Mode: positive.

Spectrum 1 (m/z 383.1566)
strong (>30%): 70.066 [C4H8N+] 84.081 [C5H10N+] 86.097 [C5H12N+] 129.102 [C6H13N2O+] 137.046 [C4H9O5+] 251.114
medium (5-30%): 56.050 [C3H6N+] 60.045 [C2H6NO+] 69.071 [C5H9+] 72.081 [C4H10N+] 74.061 [C3H8NO+] 81.034 [C5H5O+] 84.045 [C4H6NO+] 97.065 [C6H9O+] 104.053 104.107 [C5H14NO+] 110.072 120.081 [C8H10N+] 136.076 [C8H10NO+] 156.077 184.073 [C10H11NNaO+ loss of C9H13NO4] 252.072 [C9H13N2NaO5+•]
What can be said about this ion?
Tentative composition C19H24N2NaO5+. This ion alone may not settle the call. RT = 123 s

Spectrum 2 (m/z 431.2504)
strong (>30%): 70.066 [C4H8N+] 74.061 [C3H8NO+] 86.097 [C5H12N+]
medium (5-30%): 56.050 [C3H6N+] 72.081 [C4H10N+] 84.045 [C4H6NO+] 84.081 [C5H10N+] 98.060 [C5H8NO+] 104.107 [C5H14NO+] 110.072 [C5H8N3+] 126.055 [C6H8NO2+] 129.102 [C6H13N2O+] 132.102 [C6H14NO2+] 171.113 [C8H15N2O2+] 199.108 [C9H15N2O3+] 217.118 [C9H17N2O4+] 233.149 [C10H21N2O4+ loss of C9H14N2O3] 300.155 [C13H22N3O5+ loss of C6H13NO2] 318.165 [C13H24N3O6+ loss of C6H11NO] 431.250 [C19H35N4O7+ precursor]
weak (<5%): 136.062 319.169
Which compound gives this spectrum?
C19H35N4O7+; most likely C19H34N4O7 as [M+H]+. No structure assigned. RT = 124 s.
Ranked candidates for C19H34N4O7 [M+H]+: 7% CCC(C)C(NC(=O)C(NC(=O)C1CCCN1C(=O)C(N)C(C)O)C(C)O)C(=O)O (in silico) | 6% CC(C)CC(NC(=O)C(NC(=O)C1CCCN1C(=O)C(N)C(C)O)C(C)O)C(=O)O (in silico) | 87% other

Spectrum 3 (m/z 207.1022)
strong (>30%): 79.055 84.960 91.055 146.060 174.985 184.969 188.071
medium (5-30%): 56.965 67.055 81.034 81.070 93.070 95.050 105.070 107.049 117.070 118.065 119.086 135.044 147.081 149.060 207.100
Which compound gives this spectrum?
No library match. Formula: undetermined. By mass alone: 119.086 C9H11+, 117.070 C9H9+, 107.049 C7H7O+, 105.070 C8H9+, 95.050 C6H7O+, 93.070 C7H9+, 91.055 C7H7+, 81.070 C6H9+, 81.034 C5H5O+, 79.055 C6H7+, 67.055 C5H7+. Often a marker: 91.055 (benzyl or tropylium); isomers are possible. RT = 123 s

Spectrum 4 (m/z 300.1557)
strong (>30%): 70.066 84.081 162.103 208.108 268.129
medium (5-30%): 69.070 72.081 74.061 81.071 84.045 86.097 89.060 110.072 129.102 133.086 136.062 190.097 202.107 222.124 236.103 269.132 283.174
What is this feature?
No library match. Formula: undetermined. By mass alone: 162.103 C9H12N3+, 110.072 C5H8N3+, 89.060 C4H9O2+, 86.097 C5H12N+, 84.081 C5H10N+, 84.045 C4H6NO+, 81.071 C6H9+, 74.061 C3H8NO+, 72.081 C4H10N+, 70.066 C4H8N+, 69.070 C5H9+. Often a marker: 89.060 (polyethylene glycol unit), 86.097 (leucine or isoleucine immonium), 84.081 (lysine or pipecolate immonium); isomers are possible. RT = 122 s

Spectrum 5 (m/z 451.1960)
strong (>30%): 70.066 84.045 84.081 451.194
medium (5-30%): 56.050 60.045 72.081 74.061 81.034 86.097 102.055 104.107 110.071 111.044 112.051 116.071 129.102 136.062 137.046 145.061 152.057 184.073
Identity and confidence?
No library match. Formula: undetermined. By mass alone: 145.061 C5H9N2O3+, 137.046 C5H5N4O+, 116.071 C5H10NO2+, 112.051 C4H6N3O+, 111.044 C6H7O2+, 110.071 C5H8N3+, 104.107 C5H14NO+, 102.055 C4H8NO2+, 86.097 C5H12N+, 84.081 C5H10N+, 84.045 C4H6NO+, 81.034 C5H5O+, 74.061 C3H8NO+, 72.081 C4H10N+, 70.066 C4H8N+, 60.045 C2H6NO+, 56.050 C3H6N+. Often a marker: 110.071 (histidine immonium), 84.081 (lysine or pipecolate immonium), 84.045 (glutamate or glutamine fragment); isomers are possible. RT = 122 s

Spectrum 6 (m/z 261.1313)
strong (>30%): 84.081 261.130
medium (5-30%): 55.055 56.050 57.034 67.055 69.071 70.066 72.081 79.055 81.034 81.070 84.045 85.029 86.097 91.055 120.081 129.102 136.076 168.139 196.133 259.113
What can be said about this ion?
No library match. Formula: undetermined. By mass alone: 120.081 C8H10N+, 91.055 C7H7+, 86.097 C5H12N+, 84.081 C5H10N+, 84.045 C4H6NO+, 81.070 C6H9+, 81.034 C5H5O+, 79.055 C6H7+, 72.081 C4H10N+, 70.066 C4H8N+, 69.071 C5H9+, 67.055 C5H7+, 56.050 C3H6N+, 55.055 C4H7+. Often a marker: 120.081 (phenylalanine immonium), 91.055 (benzyl or tropylium), 86.097 (leucine or isoleucine immonium); isomers are possible. RT = 123 s

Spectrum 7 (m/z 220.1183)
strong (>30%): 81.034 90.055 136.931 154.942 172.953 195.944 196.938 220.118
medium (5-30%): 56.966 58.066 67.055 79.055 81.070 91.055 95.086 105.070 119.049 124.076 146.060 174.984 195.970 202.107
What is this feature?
Ion formula C9H18NO5+; adduct and structure open. RT = 122 s

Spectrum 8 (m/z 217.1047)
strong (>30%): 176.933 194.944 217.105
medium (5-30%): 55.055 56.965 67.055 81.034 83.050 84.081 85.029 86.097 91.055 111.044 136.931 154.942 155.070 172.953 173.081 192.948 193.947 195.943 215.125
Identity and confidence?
Tentative composition C8H18NaO5+. The call may need more than this one scan. Some main peaks are unassigned, so the spectrum may be mixed. RT = 122 s

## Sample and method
Species: Mus musculus
MS platform: Q Exactive
Study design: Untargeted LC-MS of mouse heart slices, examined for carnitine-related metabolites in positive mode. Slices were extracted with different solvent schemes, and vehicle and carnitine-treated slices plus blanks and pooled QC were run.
Method: C8 column, positive mode, Q Exactive
Material: heart slices
Latitude and longitude as deposited: 35.19 N, 97.44 W
Extract: methanol-water (1:1)
Study: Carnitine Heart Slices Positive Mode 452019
